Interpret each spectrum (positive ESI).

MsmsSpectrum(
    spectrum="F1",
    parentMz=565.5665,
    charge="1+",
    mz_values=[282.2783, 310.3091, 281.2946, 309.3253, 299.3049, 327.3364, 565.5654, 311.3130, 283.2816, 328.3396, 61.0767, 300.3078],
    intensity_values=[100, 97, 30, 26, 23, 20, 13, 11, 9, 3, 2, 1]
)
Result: [M+H]+ of C36H72N2O2; probably N-[2-(hexadecanoylamino)ethyl]octadecanamide, CCCCCCCCCCCCCCCCCC(=O)NCCNC(=O)CCCCCCCCCCCCCCC or a near isomer. Class: Fatty Acyls. Confidence 0.73. Retention 7.0 min.
Peak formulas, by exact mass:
281.2946 = C18H37N2+
282.2783 = C18H36NO+
299.3049 = C18H39N2O+
327.3364 = C20H43N2O+
565.5654 = precursor
Possible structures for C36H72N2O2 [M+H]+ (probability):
N-[2-(hexadecanoylamino)ethyl]octadecanamide, CCCCCCCCCCCCCCCCCC(=O)NCCNC(=O)CCCCCCCCCCCCCCC 0.73
none of these 0.27

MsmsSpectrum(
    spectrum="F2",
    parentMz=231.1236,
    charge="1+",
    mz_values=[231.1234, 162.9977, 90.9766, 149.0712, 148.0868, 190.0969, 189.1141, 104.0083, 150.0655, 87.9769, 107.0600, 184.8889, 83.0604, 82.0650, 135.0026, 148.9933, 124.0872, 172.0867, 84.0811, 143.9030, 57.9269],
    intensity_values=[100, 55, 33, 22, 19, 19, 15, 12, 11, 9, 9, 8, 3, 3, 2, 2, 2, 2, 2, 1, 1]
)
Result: Composition C12H15N4O+; not identified further. This scan alone may not settle the call. Retention 7.1 min.

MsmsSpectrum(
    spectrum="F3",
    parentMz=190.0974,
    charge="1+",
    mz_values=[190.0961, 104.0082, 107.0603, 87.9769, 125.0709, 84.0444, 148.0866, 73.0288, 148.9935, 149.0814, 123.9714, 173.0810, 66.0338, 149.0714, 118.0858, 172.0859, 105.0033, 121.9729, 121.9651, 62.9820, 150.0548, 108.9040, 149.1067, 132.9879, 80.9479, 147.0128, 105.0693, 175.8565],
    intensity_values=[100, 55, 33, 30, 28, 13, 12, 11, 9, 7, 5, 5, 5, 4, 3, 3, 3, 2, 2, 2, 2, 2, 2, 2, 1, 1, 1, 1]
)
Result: Best ion formula, uncertain: C10H12N3O+. Retention 7.0 min.

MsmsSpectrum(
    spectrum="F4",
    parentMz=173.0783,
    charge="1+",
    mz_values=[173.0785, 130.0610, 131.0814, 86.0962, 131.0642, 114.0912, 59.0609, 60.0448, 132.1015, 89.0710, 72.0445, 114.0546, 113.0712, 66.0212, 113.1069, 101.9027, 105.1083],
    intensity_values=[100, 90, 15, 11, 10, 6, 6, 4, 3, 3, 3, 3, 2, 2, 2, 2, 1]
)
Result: Low-mass fragments fit 131.0814 C5H11N2O2+. Retention 6.9 min.

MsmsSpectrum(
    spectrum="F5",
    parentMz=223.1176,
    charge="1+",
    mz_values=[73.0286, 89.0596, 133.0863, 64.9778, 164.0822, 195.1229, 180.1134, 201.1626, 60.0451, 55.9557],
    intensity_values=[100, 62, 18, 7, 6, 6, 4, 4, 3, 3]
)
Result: [M+H]+ of C9H18O6; best candidate, uncertain: 2-[2-[2-(2-hydroxyethoxy)ethoxy]ethoxy]ethyl formate, O=COCCOCCOCCOCCO. Class: Carboxylic acids and derivatives. Confidence 0.54. Retention 7.0 min.
Peak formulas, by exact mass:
73.0286 = C3H5O2+
89.0596 = C4H9O2+
133.0863 = C6H13O3+
195.1229 = C8H19O5+
Possible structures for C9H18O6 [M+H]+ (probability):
2-[2-[2-(2-hydroxyethoxy)ethoxy]ethoxy]ethyl formate, O=COCCOCCOCCOCCO 0.54
none of these 0.46

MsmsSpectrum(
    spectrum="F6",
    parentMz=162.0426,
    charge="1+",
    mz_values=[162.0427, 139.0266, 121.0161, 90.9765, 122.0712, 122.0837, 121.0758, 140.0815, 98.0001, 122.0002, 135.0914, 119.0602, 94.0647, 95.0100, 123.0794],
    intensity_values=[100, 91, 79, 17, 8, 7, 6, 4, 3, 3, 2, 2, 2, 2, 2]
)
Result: Unassigned. Retention 7.0 min.

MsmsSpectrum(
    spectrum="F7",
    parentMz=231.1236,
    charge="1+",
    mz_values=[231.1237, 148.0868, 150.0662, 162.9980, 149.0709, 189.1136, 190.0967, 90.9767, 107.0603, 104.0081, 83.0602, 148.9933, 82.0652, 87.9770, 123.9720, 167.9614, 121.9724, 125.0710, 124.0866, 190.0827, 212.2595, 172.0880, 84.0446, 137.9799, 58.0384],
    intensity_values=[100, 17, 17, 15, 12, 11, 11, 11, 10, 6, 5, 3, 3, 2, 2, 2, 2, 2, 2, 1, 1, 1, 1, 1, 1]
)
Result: Composition C12H15N4O+; not identified further. This scan alone may not settle the call. Confidence 0.97. Retention 6.9 min.
Peak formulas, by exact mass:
82.0652 = C5H8N+
83.0602 = C4H7N2+
84.0446 = C4H6NO+
107.0603 = C6H7N2+
124.0866 = C6H10N3+
125.0710 = C6H9N2O+
148.0868 = C8H10N3+
149.0709 = C8H9N2O+
150.0662 = C7H8N3O+
189.1136 = C10H13N4+
190.0967 = C10H12N3O+
231.1237 = precursor

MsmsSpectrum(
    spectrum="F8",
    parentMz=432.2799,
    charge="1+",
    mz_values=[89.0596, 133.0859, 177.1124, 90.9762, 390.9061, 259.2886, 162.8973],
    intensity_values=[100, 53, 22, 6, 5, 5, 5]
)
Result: [M+NH4]+ of C18H38O10, probably Nonaethylene glycol, OCCOCCOCCOCCOCCOCCOCCOCCOCCO. Class: Organooxygen compounds. Confidence 0.86. Retention 7.0 min.
Peak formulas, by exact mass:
89.0596 = C4H9O2+ (*CCOCCO)
133.0859 = C6H13O3+ (*CCOCCOCCO)
177.1124 = C8H17O4+ (*CCOCCOCCOCCO)
Possible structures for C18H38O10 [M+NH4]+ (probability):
Nonaethylene glycol, OCCOCCOCCOCCOCCOCCOCCOCCOCCO 0.86
none of these 0.14

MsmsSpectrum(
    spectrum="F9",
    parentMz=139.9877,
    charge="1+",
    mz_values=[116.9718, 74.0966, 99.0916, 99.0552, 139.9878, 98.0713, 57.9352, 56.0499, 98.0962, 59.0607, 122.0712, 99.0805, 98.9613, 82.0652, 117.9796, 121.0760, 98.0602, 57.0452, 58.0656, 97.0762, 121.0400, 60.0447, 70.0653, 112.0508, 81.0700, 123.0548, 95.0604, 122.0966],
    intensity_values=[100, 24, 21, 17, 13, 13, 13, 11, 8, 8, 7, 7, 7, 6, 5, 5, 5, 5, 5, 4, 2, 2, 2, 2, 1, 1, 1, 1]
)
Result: Likely nickel adduct ion: NiC4H6N2+. Confidence 0.60. Retention 7.0 min.

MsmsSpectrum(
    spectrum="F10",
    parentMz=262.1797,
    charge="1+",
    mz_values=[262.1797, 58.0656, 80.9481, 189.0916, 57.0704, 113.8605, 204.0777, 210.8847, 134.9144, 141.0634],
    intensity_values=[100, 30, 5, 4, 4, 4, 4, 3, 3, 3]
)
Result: Ion C16H24NO2+, likely [M+H]+ of C16H23NO2; structure open. Confidence 0.74. Retention 6.9 min.
Peak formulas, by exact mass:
57.0704 = C4H9+
58.0656 = C3H8N+
189.0916 = C12H13O2+
262.1797 = precursor

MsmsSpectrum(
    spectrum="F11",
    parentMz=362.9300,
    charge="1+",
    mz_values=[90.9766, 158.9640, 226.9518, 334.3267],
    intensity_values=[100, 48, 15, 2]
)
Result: Likely salt cluster ion: C2H9O10SNa6+. Confidence 0.97. Retention 7.0 min.

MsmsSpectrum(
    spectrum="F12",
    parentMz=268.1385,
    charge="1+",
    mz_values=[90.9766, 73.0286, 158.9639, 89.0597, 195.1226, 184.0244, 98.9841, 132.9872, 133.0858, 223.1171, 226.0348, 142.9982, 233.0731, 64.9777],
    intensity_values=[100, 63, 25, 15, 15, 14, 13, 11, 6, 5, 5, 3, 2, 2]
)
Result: Composition C10H22NO7+; not identified further. This scan alone may not settle the call. Much of the strong signal is not assigned to this ion. Retention 7.1 min.

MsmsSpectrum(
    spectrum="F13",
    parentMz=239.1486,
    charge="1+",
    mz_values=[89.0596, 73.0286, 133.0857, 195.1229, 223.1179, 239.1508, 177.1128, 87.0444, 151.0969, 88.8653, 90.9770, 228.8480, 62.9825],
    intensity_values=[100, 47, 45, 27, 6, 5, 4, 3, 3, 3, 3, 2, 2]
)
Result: [M+H]+ of C10H22O6, probably pentaethylene glycol, OCCOCCOCCOCCOCCO. Class: Organooxygen compounds. Confidence 0.88. Retention 7.1 min.
Peak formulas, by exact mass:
73.0286 = C3H5O2+
89.0596 = C4H9O2+ (*CCOCCO)
133.0857 = C6H13O3+ (*CCOCCOCCO)
177.1128 = C8H17O4+ (*CCOCCOCCOCCO)
195.1229 = C8H19O5+
223.1179 = C9H19O6+
239.1508 = precursor
Possible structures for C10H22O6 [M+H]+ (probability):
pentaethylene glycol, OCCOCCOCCOCCOCCO 0.88
none of these 0.12

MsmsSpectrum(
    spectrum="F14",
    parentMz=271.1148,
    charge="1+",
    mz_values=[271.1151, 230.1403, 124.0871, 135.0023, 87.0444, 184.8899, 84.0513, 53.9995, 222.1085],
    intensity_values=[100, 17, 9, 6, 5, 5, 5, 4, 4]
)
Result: Reads as inorganic or metal-containing ion. This scan alone may not settle the call. Confidence 0.74. Retention 6.9 min.

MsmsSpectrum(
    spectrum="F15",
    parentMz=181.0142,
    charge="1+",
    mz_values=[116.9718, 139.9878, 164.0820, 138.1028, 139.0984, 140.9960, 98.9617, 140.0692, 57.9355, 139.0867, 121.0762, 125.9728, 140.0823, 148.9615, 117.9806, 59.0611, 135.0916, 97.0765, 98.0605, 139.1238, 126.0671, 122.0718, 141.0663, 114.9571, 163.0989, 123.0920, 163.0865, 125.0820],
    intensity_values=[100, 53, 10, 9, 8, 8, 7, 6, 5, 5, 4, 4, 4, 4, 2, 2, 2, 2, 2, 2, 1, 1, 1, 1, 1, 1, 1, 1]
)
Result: Likely nickel adduct ion: NiC6H9N3+. Confidence 0.54. Retention 7.0 min.

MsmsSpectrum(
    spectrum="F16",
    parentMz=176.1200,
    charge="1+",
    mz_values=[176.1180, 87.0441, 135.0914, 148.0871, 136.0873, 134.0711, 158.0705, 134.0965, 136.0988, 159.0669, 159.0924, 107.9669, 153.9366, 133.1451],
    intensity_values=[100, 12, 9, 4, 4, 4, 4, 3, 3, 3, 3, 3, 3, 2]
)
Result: Best ion formula, uncertain: C10H14N3+. Confidence 0.84. Retention 7.0 min.
Peak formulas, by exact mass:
134.0711 = C7H8N3+
134.0965 = C9H12N+
135.0914 = C8H11N2+
136.0873 = C7H10N3+
136.0988 = C8H12N2+•
148.0871 = C8H10N3+
159.0924 = C10H11N2+
176.1180 = precursor

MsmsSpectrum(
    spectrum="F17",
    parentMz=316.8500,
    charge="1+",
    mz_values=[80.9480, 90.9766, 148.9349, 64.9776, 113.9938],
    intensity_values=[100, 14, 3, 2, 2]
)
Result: Reads as inorganic or metal-containing ion. Confidence 0.80. Retention 7.0 min.

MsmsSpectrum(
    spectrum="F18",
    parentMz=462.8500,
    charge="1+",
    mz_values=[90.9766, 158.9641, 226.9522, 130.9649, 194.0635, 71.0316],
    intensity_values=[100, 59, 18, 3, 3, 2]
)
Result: Likely salt cluster ion: C4H8O10Cl2Na6K+. Confidence 0.87. Retention 7.0 min.

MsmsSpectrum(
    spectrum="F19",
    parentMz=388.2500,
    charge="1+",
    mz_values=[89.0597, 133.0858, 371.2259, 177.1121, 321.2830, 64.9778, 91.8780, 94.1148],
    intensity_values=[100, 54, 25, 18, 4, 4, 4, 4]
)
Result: Low-mass fragments fit 133.0858 C6H13O3+, 89.0597 C4H9O2+. Tentative formulas, best first: C20H38NO4S+ 0.81. Retention 6.9 min.

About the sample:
MS platform: Q Exactive
Run type: blank
Method: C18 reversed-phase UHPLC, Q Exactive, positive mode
Study: EMP 500 Metabolomics
Accession: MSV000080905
